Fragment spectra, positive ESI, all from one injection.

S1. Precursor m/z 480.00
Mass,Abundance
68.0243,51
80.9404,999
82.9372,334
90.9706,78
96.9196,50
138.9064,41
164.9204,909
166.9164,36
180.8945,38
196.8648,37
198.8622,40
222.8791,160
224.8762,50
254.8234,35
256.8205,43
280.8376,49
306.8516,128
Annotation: Reads as inorganic or metal-containing ion. Confidence 0.80. Retention time: 0.8 min.

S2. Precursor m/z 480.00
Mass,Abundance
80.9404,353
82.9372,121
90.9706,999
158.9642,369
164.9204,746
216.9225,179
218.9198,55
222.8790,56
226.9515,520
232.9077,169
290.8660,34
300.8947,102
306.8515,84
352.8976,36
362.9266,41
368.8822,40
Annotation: Reads as inorganic or metal-containing ion. Confidence 0.80. Retention time: 0.8 min.

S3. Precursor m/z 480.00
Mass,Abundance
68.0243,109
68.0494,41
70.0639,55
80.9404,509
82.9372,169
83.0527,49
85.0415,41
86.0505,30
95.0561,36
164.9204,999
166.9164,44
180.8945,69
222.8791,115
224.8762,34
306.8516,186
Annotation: Reads as inorganic or metal-containing ion. This scan alone may not settle the call. Confidence 0.78. Retention time: 0.8 min.

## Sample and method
Study organism: Water
Material: drinking water passive sampler extract
Method: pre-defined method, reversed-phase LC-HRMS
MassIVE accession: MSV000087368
